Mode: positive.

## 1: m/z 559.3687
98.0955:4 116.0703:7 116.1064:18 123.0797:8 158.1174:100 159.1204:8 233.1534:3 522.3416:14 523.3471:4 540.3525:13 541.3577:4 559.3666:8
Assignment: Low-mass fragments fit 158.1174 C8H16NO2+, 116.1064 C6H14NO+, 116.0703 C5H10NO2+. Observed at 268 s.

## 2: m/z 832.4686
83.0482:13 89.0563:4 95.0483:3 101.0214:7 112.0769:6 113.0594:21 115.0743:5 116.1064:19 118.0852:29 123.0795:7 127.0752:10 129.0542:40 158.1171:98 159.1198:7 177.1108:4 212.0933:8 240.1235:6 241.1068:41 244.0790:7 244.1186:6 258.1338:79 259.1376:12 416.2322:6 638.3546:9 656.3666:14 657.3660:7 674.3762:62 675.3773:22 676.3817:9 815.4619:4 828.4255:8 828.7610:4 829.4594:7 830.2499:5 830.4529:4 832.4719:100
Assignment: Low-mass fragments fit 158.1171 C8H16NO2+, 129.0542 C6H9O3+, 127.0752 C7H11O2+, 116.1064 C6H14NO+, 113.0594 C6H9O2+. Observed at 269 s.

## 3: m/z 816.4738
83.0486:7[C5H7O+] 87.0435:6[C4H7O2+] 89.0594:23[C4H9O2+] 109.0633:7 113.0600:11[C6H9O2+] 116.0711:6[C5H10NO2+] 116.1087:8 123.0805:13[C8H11O+] 127.0751:15[C7H11O2+] 129.0555:14 130.0854:7[C6H12NO2+] 131.0695:8[C6H11O3+] 133.0852:15[C6H13O3+] 144.0700:11 146.0971:6[C10H12N+] 158.1170:23[C8H16NO2+] 159.1210:10 177.1132:13 210.1201:6 212.1330:7 221.1401:18[C13H19NO2+•] 230.1038:9 241.1054:11 244.0814:19[C10H14NO6+] 244.1175:21[C11H18NO5+] 245.1132:6 258.1356:100 259.1378:15 297.1189:6 353.2330:7 356.2663:8 417.2487:7[C21H37O8+] 558.3636:11[C29H52NO9+] 559.3647:7 814.4650:7 816.4703:59
Assignment: Tentative composition C41H70NO15+. Observed at 269 s.

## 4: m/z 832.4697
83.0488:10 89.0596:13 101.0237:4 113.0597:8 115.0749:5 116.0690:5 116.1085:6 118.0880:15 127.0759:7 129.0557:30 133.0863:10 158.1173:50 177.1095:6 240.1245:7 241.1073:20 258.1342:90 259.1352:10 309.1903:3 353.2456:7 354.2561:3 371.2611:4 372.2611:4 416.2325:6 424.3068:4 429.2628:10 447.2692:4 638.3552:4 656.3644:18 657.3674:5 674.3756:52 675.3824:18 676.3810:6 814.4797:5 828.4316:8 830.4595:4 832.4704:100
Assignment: Low-mass fragments fit 158.1173 C8H16NO2+, 115.0749 C6H11O2+, 113.0597 C6H9O2+, 89.0596 C4H9O2+, 83.0488 C5H7O+. Observed at 270 s.

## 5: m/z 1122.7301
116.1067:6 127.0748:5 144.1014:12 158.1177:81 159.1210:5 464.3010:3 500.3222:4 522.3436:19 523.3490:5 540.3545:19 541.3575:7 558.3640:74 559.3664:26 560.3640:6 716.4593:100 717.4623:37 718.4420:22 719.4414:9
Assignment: Low-mass fragments fit 158.1177 C8H16NO2+, 144.1014 C7H14NO2+, 127.0748 C7H11O2+, 116.1067 C6H14NO+. Observed at 271 s.

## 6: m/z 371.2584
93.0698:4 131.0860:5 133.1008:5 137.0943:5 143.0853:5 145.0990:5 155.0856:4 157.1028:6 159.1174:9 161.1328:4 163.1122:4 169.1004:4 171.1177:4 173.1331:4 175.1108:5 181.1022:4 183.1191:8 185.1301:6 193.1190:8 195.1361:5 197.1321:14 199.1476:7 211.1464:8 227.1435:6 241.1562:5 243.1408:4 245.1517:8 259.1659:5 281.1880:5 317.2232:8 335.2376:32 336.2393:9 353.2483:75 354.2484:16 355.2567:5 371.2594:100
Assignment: Composition C24H35O3+; not identified further. A better scan would help confirm this. Observed at 271 s.

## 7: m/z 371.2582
95.0835:4 105.0711:4 107.0833:5 119.0843:5[C9H11+] 121.1009:4[C9H13+] 131.0846:4 133.1014:5[C10H13+] 143.0847:6[C11H11+] 145.1027:4 147.1146:5 155.0867:8 159.1190:9 169.0989:7 175.1122:5[C12H15O+ (loss of C12H20O2)] 183.1165:4[C14H15+ (loss of C10H20O3)] 197.1303:13 209.1344:5 211.1490:8 213.1635:6[C16H21+ (loss of C8H14O3)] 223.1456:5 225.1633:7[C17H21+ (loss of C7H14O3)] 227.1439:4 231.1381:4[C15H19O2+ (loss of C9H16O)] 238.1698:3 239.1387:4 239.1754:4 241.1599:4 253.1648:5 281.1938:6 311.2015:9 335.2385:24 336.2362:6 353.2473:92[C24H33O2+ (loss of H2O)] 354.2478:20 369.2222:4 371.2578:100[C24H35O3+ (precursor)]
Assignment: Ion C24H35O3+, likely [M+H-2H2O]+ of C24H38O5; structure open. Class: Steroids and steroid derivatives. A better scan would help confirm this. Observed at 272 s.
Ranked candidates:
  7-Ketodeoxycholic acid, CC(CCC(=O)O)C1CCC2C3C(=O)CC4CC(O)CCC4(C)C3CC(O)C12C as [M+H-2H2O]+, p=14%
  3-Oxo-5beta-chola-7,9(11)-dien-24-oic Acid, CC(CCC(=O)O)C1CCC2C3=CCC4CC(=O)CCC4(C)C3=CCC21C as [M+H]+, p=3%
  something else, p=83%

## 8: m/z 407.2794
145.1017:6[C11H13+] 147.1171:4[C11H15+] 157.0993:4 159.1204:4 161.1342:4 183.1182:3 191.1060:6[C12H15O2+] 197.1359:4 199.1465:7 209.1293:4 213.1641:13[C16H21+ (loss of C8H18O5)] 227.1415:3 231.1740:7[C16H23O+ (loss of C8H16O4)] 243.1390:26 245.1528:5[C16H21O2+ (loss of C8H18O3)] 271.1677:4 285.1879:3 295.2069:3 307.2420:18[C23H31+ (loss of CH8O5)] 308.2488:7 317.2246:4 325.2533:6 335.2370:15[C24H31O+ (loss of H8O4)] 336.2387:5 353.2475:100[C24H33O2+ (loss of 3 H2O)] 354.2484:21 355.2532:3 371.2581:48[C24H35O3+ (loss of 2 H2O)] 372.2596:9 389.2699:67 390.2720:11 407.2791:33
Assignment: [M+H]+ of C24H38O5; best candidate, uncertain: 3-alpha-7-beta-12-keto, CC(CCC(=O)O)C1CCC2C3C(O)CC4CC(O)CCC4(C)C3CC(=O)C12C. Class: Steroids and steroid derivatives. Observed at 272 s.
Ranked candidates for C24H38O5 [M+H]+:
  3-alpha-7-beta-12-keto, CC(CCC(=O)O)C1CCC2C3C(O)CC4CC(O)CCC4(C)C3CC(=O)C12C, p=57%
  3alpha,12beta-Dihydroxy-11-oxo-5beta-cholan-24-oic Acid, CC(CCC(=O)O)C1CCC2C3CCC4CC(O)CCC4(C)C3C(=O)C(O)C12C, p=5%
  CC(CCC(=O)O)C1CC(=O)C2C3CCC4CC(O)CCC4(C)C3CC(O)C12C, p=4%
  something else, p=34%

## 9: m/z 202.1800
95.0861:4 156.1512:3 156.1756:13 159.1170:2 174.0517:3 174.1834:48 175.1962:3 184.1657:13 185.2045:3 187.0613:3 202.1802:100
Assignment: Composition C11H24NO2+; not identified further. A better scan would help confirm this. Observed at 273 s.

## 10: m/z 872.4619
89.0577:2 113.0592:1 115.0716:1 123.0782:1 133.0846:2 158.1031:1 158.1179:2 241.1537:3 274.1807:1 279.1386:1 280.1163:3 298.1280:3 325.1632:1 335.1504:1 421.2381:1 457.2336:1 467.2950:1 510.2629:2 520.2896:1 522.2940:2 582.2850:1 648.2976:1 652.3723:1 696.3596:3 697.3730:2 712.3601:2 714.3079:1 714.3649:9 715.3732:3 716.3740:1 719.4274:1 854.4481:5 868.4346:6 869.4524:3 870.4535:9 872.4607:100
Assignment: Losses from the precursor: H2O to 854.4481. Low-mass fragments fit 158.1179 C8H16NO2+, 113.0592 C6H9O2+. Observed at 273 s.

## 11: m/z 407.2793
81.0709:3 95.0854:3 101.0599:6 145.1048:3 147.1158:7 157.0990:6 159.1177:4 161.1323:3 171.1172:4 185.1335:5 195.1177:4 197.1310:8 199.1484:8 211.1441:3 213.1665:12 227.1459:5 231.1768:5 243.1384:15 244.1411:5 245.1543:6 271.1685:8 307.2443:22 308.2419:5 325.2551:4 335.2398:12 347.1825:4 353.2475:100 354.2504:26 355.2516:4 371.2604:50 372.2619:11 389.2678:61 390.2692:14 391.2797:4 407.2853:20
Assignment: Composition C24H39O5+; not identified further. A better scan would help confirm this. Observed at 273 s.

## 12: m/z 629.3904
89.0593:50[C4H9O2+] 102.0670:26 113.0592:40[C6H9O2+] 123.0821:12 124.0818:24 133.0857:69[C6H13O3+] 146.0939:25 155.0976:11 168.1094:9 177.1117:48[C8H17O4+] 199.1243:15 212.0901:8 221.1398:21 230.1025:100 231.1055:9 233.1538:7[C15H21O2+] 243.1504:10 255.2096:8[C19H27+] 265.1647:9[C12H25O6+] 325.2523:11[C23H33O+] 343.2612:13[C23H35O2+] 363.3035:10 381.3148:72 382.3187:19 399.3271:54 400.3277:15 417.3346:39[C27H45O3+] 418.3391:13 435.3466:19[C27H47O4+ (loss of C6H10O7)] 557.3484:17[C33H49O7+ (loss of H8O4)] 575.3567:48[C33H51O8+ (loss of 3 H2O)] 576.3665:9 593.3679:35[C33H53O9+ (loss of 2 H2O)] 594.3699:10 611.3785:9[C33H55O10+ (loss of H2O)] 629.3943:11[C33H57O11+ (precursor)]
Assignment: Ion C33H57O11+, likely [M+H]+ of C33H56O11; structure open. Class: Steroids and steroid derivatives. Observed at 274 s.
Ranked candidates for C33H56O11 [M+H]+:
  CC(CC(CC(C)(C)O)OC1OC(C(=O)O)C(O)C(O)C1O)C1CCC2C3C(O)CC4CC(O)CCC4(C)C3CC(O)C12C, p=40%
  something else, p=60%

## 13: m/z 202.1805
83.0859:3 131.0941:3 156.1740:13[C10H22N+ (loss of CH2O2)] 174.1853:75[C10H24NO+ (loss of CO)] 175.1882:3 184.1706:40 184.2050:9 202.1805:100[C11H24NO2+ (precursor)]
Assignment: Ion C11H24NO2+, likely [M+H]+ of C11H23NO2; structure open. A better scan would help confirm this. Observed at 274 s.

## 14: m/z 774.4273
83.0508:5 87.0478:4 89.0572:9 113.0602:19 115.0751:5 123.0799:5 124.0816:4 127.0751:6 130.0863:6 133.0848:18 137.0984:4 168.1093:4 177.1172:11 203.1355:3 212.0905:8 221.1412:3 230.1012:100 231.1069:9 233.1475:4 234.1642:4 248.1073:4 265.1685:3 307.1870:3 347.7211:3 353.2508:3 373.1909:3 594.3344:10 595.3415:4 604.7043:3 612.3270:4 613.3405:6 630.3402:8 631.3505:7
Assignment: Low-mass fragments fit 130.0863 C6H12NO2+, 127.0751 C7H11O2+, 115.0751 C6H11O2+. Observed at 274 s.

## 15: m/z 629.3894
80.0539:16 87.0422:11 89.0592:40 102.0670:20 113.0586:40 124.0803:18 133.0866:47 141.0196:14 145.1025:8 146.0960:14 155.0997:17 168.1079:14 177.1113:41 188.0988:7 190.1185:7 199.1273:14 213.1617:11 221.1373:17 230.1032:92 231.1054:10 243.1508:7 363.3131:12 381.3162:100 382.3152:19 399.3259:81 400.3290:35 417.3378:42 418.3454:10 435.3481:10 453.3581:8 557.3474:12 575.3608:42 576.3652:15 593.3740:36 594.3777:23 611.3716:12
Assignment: Ion C33H57O11+, likely [M+H]+ of C33H56O11; structure open. Observed at 275 s.

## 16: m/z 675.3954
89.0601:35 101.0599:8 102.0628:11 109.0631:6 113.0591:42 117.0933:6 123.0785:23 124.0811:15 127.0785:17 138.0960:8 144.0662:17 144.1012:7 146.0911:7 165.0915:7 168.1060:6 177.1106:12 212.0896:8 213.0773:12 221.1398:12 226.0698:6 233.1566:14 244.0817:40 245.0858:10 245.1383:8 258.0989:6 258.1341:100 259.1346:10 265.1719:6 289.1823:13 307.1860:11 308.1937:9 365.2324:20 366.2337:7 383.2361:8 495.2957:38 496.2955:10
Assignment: Low-mass fragments fit 101.0599 C5H9O2+, 89.0601 C4H9O2+. Commonly read as 89.0601 (polyethylene glycol unit), though other structures fit. Observed at 275 s.

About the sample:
Sample origin: Homo sapiens
Acquired on: maXis impact HD
Study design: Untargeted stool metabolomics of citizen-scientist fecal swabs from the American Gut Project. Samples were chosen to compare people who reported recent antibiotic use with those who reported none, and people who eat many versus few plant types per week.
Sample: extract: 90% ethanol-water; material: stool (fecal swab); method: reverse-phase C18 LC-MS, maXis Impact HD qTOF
Project: American Gut Phase 1 - Metabolomics
